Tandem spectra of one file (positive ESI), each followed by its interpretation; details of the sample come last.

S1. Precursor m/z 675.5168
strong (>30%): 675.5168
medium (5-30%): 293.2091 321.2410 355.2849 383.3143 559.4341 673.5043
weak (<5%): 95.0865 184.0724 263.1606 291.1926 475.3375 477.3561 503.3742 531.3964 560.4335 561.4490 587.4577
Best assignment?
Ion formula probably C39H72NaO7+. Class: Glycerolipids. This scan alone may not settle the call. Estimated probability 0.90. Retention time: 695 s.
Assigned peaks: 675.5168 precursor; 561.4490 C33H62NaO5+; 559.4341 C33H60NaO5+; 477.3561 C27H50NaO5+; 383.3143 C21H44NaO4+; 355.2849 C21H39O4+; 321.2410 C18H34NaO3+; 293.2091 C16H30NaO3+; 291.1926 C16H28NaO3+; 184.0724 C9H12O4+•; 95.0865 C7H11+

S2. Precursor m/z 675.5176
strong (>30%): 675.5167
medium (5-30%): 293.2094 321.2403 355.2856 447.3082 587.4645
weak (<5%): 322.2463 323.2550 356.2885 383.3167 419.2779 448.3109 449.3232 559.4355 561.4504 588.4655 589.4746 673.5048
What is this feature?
Ion formula probably C39H72NaO7+. Retention time: 699 s.
Assigned peaks: 675.5167 precursor; 587.4645 C35H64NaO5+ (loss of C4H8O2); 559.4355 C33H60NaO5+; 449.3232 C25H46NaO5+; 447.3082 C25H44NaO5+; 419.2779 C23H40NaO5+; 383.3167 C23H43O4+; 355.2856 C21H39O4+; 323.2550 C18H36NaO3+; 321.2403 C18H34NaO3+; 293.2094 C16H30NaO3+

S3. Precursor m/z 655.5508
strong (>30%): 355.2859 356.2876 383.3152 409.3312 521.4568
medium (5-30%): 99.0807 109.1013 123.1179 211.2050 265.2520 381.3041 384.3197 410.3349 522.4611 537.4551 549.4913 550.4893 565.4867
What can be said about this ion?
Ion formula probably C39H75O7+. Retention time: 699 s.
Assigned peaks: 521.4568 C33H61O4+; 409.3312 C25H45O4+; 383.3152 C23H43O4+; 355.2859 C21H39O4+; 265.2520 C18H33O+; 211.2050 C14H27O+; 123.1179 C9H15+; 109.1013 C8H13+; 99.0807 C6H11O+

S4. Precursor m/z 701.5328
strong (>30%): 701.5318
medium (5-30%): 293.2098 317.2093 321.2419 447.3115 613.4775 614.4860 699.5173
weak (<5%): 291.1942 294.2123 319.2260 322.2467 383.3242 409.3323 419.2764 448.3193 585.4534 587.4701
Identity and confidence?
Ion formula probably C41H74NaO7+. This scan alone may not settle the call. Retention time: 700 s.

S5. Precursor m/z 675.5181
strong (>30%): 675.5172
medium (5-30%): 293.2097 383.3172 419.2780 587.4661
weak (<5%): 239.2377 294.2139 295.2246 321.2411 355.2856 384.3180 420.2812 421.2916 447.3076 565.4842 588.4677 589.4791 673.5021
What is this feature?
Ion formula probably C39H72NaO7+. Retention time: 702 s.
Assigned peaks: 675.5172 precursor; 589.4791 C35H66NaO5+ (loss of C4H6O2); 565.4842 C35H65O5+; 447.3076 C25H44NaO5+; 421.2916 C23H42NaO5+; 419.2780 C23H40NaO5+; 383.3172 C23H43O4+; 355.2856 C21H39O4+; 321.2411 C18H34NaO3+; 295.2246 C16H32NaO3+; 293.2097 C16H30NaO3+; 239.2377 C16H31O+

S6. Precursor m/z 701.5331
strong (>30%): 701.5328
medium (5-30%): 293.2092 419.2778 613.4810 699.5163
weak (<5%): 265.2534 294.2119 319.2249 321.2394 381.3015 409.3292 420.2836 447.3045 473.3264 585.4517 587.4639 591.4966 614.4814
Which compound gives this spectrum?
Ion formula probably C41H74NaO7+. Retention time: 702 s.
Assigned peaks: 701.5328 precursor; 613.4810 C37H66NaO5+ (loss of C4H8O2); 591.4966 C35H68NaO5+; 587.4639 C35H64NaO5+; 585.4517 C35H62NaO5+; 419.2778 C23H40NaO5+; 409.3292 C23H46NaO4+; 381.3015 C23H41O4+; 321.2394 C18H34NaO3+; 319.2249 C18H32NaO3+; 293.2092 C16H30NaO3+; 265.2534 C18H33O+

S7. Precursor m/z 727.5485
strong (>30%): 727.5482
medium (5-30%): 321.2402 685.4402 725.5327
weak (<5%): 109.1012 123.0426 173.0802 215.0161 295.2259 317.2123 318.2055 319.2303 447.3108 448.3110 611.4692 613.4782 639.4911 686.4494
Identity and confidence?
Ion formula probably C43H76NaO7+. This scan alone may not settle the call. Retention time: 705 s.

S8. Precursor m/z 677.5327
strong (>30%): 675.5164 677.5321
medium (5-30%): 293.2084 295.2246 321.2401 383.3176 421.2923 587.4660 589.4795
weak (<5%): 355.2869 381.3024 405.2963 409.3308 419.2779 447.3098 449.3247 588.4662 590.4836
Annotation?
Ion formula probably C39H74NaO7+. Retention time: 705 s.

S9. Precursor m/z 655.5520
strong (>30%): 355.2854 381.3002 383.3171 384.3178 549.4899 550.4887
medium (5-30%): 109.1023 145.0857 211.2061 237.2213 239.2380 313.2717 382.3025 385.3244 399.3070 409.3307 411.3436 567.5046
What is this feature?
Ion formula probably C39H75O7+. Retention time: 706 s.
Assigned peaks: 549.4899 C35H65O4+; 409.3307 C25H45O4+; 383.3171 C23H43O4+; 381.3002 C23H41O4+; 355.2854 C21H39O4+; 239.2380 C16H31O+; 237.2213 C16H29O+; 211.2061 C14H27O+; 145.0857 C7H13O3+

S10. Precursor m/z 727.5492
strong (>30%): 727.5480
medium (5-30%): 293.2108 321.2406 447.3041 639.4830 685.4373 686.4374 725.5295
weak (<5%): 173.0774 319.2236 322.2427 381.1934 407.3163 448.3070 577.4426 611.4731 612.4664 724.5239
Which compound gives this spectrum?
Ion formula probably C43H76NaO7+. This scan alone may not settle the call. Retention time: 706 s.

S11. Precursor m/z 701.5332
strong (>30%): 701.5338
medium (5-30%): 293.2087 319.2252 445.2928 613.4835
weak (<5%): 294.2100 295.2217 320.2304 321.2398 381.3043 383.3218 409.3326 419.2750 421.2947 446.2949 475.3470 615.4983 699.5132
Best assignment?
Ion formula probably C41H74NaO7+. Retention time: 707 s.
Assigned peaks: 701.5338 precursor; 613.4835 C39H65O5+ (loss of C2H9NaO2); 445.2928 C25H42NaO5+; 421.2947 C25H41O5+; 409.3326 C25H45O4+; 321.2398 C18H34NaO3+; 319.2252 C18H32NaO3+; 293.2087 C16H30NaO3+

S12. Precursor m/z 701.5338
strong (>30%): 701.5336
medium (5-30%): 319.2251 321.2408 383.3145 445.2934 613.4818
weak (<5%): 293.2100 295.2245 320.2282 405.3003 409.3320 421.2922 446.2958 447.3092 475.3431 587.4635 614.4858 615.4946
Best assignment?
Ion formula probably C41H74NaO7+. Retention time: 710 s.
Assigned peaks: 701.5336 precursor; 615.4946 C37H68NaO5+ (loss of C4H6O2); 587.4635 C35H64NaO5+; 475.3431 C29H47O5+; 447.3092 C25H44NaO5+; 445.2934 C25H42NaO5+; 421.2922 C23H42NaO5+; 409.3320 C25H45O4+; 405.3003 C25H41O4+; 383.3145 C21H44NaO4+; 321.2408 C18H34NaO3+; 319.2251 C18H32NaO3+; 295.2245 C16H32NaO3+; 293.2100 C16H30NaO3+

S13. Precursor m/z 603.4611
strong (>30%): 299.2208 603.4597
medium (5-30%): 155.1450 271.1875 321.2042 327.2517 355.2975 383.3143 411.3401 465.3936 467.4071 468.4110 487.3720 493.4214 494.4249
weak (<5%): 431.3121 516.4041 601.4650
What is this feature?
The ion is C35H64NaO6+. This scan alone may not settle the call. Retention time: 713 s.

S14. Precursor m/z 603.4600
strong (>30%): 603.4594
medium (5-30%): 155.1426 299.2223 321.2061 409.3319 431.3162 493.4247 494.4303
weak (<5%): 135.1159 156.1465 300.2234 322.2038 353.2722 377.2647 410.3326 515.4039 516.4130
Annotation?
Ion formula probably C35H64NaO6+. Retention time: 714 s.
Assigned peaks: 603.4594 precursor; 409.3319 C25H45O4+; 321.2061 C19H29O4+; 299.2223 C17H31O4+; 155.1426 C10H19O+

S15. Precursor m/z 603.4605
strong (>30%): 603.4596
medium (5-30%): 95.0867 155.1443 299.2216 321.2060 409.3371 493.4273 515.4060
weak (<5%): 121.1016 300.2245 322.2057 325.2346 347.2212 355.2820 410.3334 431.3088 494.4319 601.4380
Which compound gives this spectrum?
Ion formula probably C35H64NaO6+. Retention time: 715 s.
Assigned peaks: 603.4596 precursor; 515.4060 C31H56NaO4+ (loss of C4H8O2); 493.4273 C31H57O4+; 355.2820 C19H40NaO4+; 325.2346 C17H34NaO4+; 321.2060 C19H29O4+; 299.2216 C17H31O4+; 121.1016 C9H13+

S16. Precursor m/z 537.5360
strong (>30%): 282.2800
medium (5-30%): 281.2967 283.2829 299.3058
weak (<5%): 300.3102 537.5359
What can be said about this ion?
Tentatively N-[2-(hexadecanoylamino)ethyl]hexadecanamide, CCCCCCCCCCCCCCCC(=O)NCCNC(=O)CCCCCCCCCCCCCCC or a related isomer (C34H68N2O2, [M+H]+). Class: Fatty Acyls. Estimated probability 0.68. Retention time: 717 s.
Assigned peaks: 537.5359 precursor; 299.3058 C18H39N2O+; 282.2800 C18H36NO+
Structure candidates for C34H68N2O2 [M+H]+, most likely first: N-[2-(hexadecanoylamino)ethyl]hexadecanamide, CCCCCCCCCCCCCCCC(=O)NCCNC(=O)CCCCCCCCCCCCCCC: 0.68; other: 0.32

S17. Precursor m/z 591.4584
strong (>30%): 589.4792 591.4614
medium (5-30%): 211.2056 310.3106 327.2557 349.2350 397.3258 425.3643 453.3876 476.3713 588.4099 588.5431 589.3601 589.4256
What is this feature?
Ion formula probably C34H64NaO6+. This scan alone may not settle the call. Retention time: 725 s.

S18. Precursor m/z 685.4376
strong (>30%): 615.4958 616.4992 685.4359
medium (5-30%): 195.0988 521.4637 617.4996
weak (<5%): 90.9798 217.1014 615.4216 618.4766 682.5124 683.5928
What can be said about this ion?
Ion formula probably C42H63NaO4P+. This ion alone may not settle the call. Some main peaks are unassigned, so the spectrum may be mixed. Retention time: 729 s.

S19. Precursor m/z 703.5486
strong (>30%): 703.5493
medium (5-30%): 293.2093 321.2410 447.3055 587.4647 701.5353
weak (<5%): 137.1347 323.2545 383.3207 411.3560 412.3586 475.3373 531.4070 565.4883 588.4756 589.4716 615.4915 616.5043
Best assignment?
Ion formula probably C41H76NaO7+. Retention time: 730 s.

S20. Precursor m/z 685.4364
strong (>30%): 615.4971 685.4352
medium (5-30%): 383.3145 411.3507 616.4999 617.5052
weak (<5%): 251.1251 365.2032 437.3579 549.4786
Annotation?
Ion formula probably C42H63NaO4P+. This ion alone may not settle the call. Retention time: 730 s.

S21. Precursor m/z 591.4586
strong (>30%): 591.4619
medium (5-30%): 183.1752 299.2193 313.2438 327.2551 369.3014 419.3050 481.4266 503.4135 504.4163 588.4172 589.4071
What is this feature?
Ion formula probably C34H64NaO6+. This scan alone may not settle the call. Retention time: 731 s.

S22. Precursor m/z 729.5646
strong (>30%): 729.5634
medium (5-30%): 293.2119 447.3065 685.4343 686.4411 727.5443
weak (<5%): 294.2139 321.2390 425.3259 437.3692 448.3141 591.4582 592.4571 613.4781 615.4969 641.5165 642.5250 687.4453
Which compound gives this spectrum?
Ion formula probably C43H78NaO7+. This scan alone may not settle the call. Retention time: 734 s.

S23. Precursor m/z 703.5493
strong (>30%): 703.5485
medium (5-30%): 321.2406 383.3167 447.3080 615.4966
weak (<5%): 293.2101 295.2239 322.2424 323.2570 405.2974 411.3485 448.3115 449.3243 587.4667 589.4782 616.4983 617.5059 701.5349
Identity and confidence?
Ion formula probably C41H76NaO7+. Retention time: 735 s.
Assigned peaks: 703.5485 precursor; 615.4966 C37H68NaO5+ (loss of C4H8O2); 587.4667 C35H64NaO5+; 449.3243 C25H46NaO5+; 447.3080 C25H44NaO5+; 411.3485 C25H47O4+; 405.2974 C23H42NaO4+; 383.3167 C23H43O4+; 323.2570 C18H36NaO3+; 321.2406 C18H34NaO3+; 295.2239 C16H32NaO3+

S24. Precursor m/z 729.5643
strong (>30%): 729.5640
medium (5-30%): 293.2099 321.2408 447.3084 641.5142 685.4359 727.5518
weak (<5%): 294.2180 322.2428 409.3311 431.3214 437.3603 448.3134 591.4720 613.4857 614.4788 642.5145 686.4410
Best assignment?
Ion formula probably C43H78NaO7+. Retention time: 735 s.
Assigned peaks: 729.5640 precursor; 447.3084 C25H44NaO5+; 437.3603 C25H50NaO4+; 409.3311 C25H45O4+; 321.2408 C18H34NaO3+; 293.2099 C16H30NaO3+

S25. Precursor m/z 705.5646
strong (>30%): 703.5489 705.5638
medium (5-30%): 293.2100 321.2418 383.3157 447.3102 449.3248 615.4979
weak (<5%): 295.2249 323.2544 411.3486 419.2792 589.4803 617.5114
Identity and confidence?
Ion formula probably C41H78NaO7+. This scan alone may not settle the call. Retention time: 738 s.

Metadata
Source given for the study: food metagenome
Acquired on: maXis
Run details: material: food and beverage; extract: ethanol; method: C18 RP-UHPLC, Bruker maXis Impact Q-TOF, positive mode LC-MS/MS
Project: Global Foodomics dataset 3500
MassIVE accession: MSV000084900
